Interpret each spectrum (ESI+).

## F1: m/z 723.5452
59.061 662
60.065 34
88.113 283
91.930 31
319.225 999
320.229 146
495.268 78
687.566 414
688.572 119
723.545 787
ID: Small ions: 88.113 C5H14N+, 59.061 C2H7N2+. RT = 15.3 min

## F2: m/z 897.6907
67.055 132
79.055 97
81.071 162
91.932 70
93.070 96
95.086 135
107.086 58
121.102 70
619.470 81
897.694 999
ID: Ion C57H94NaO6+, likely [M+Na]+ of C57H94O6; structure open. Class: Glycerolipids. RT = 15.3 min.
Assigned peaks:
- 897.694 C57H94NaO6+ precursor
- 121.102 C9H13+
- 107.086 C8H11+
- 95.086 C7H11+
- 93.070 C7H9+
- 81.071 C6H9+
- 79.055 C6H7+
- 67.055 C5H7+

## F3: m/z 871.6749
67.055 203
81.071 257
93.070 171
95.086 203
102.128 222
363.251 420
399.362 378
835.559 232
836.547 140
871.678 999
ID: Ion formula probably C55H92NaO6+. RT = 15.3 min.
Assigned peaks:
- 871.678 C55H92NaO6+ precursor
- 363.251 C20H36NaO4+
- 95.086 C7H11+
- 93.070 C7H9+
- 81.071 C6H9+
- 67.055 C5H7+

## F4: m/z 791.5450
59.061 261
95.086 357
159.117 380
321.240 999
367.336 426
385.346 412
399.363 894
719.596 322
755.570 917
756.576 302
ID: Losses from the precursor: HCl to 755.570. Small ions: 95.086 C7H11+, 59.061 C2H7N2+. RT = 15.3 min

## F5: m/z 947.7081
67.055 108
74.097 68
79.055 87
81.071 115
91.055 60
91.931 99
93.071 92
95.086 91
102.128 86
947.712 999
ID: Ion formula probably C61H96NaO6+. RT = 15.3 min.
Assigned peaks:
- 947.712 C61H96NaO6+ precursor
- 95.086 C7H11+
- 93.071 C7H9+
- 91.055 C7H7+
- 81.071 C6H9+
- 79.055 C6H7+
- 67.055 C5H7+

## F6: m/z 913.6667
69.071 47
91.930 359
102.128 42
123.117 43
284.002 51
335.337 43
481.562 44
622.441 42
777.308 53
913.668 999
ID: Ion formula probably C57H94KO6+. Another ion of the same compound would help confirm this. RT = 15.3 min

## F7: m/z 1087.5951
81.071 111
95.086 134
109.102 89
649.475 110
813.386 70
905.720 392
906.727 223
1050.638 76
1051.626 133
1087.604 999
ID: Losses from the precursor: HCl to 1051.626. Small ions: 109.102 C8H13+, 95.086 C7H11+, 81.071 C6H9+. RT = 15.4 min

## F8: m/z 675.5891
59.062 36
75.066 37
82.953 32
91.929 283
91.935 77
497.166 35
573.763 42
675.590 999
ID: Likely inorganic or metal-containing ion. This scan alone may not settle the call. RT = 15.4 min

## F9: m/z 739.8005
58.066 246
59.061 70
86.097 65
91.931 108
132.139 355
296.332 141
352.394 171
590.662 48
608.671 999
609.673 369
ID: Small ions: 132.139 C7H18NO+, 86.097 C5H12N+, 59.061 C2H7N2+, 58.066 C3H8N+. RT = 15.4 min

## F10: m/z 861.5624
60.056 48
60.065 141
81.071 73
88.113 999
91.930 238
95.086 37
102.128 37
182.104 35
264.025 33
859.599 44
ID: Small ions: 88.113 C5H14N+, 81.071 C6H9+. RT = 15.4 min

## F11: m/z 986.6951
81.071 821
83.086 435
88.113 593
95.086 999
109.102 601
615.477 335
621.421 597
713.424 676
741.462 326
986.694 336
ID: Small ions: 109.102 C8H13+, 95.086 C7H11+, 88.113 C5H14N+, 83.086 C6H11+, 81.071 C6H9+. RT = 15.4 min

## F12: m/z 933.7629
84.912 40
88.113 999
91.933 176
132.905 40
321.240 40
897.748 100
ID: Ion formula probably C59H101N2O6+. Another ion of the same compound would help confirm this. RT = 15.4 min.
Assigned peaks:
- 897.748 C59H97N2O4+
- 321.240 C15H33N2O5+
- 88.113 C5H14N+

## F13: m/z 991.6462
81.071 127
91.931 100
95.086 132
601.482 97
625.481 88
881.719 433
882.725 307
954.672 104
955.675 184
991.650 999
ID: Losses from the precursor: HCl to 955.675. Small ions: 95.086 C7H11+, 81.071 C6H9+. RT = 15.4 min

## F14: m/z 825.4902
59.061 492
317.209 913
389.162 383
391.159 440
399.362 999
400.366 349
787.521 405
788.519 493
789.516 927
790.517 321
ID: Losses from the precursor: HCl to 789.516. Small ions: 59.061 C2H7N2+. RT = 15.4 min

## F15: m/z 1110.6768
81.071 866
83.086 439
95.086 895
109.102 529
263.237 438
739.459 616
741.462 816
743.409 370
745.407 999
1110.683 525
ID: Small ions: 109.102 C8H13+, 95.086 C7H11+, 83.086 C6H11+, 81.071 C6H9+. RT = 15.4 min

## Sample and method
Species: Homo sapiens
Instrument: Q-Exactive
Preparation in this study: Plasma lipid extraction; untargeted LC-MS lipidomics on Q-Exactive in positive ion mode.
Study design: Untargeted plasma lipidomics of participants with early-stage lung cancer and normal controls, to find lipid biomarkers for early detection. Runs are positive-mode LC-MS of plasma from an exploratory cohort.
Method: positive mode LC-MS, Q-Exactive
Material: plasma
Clinical group: early-stage lung cancer
Study: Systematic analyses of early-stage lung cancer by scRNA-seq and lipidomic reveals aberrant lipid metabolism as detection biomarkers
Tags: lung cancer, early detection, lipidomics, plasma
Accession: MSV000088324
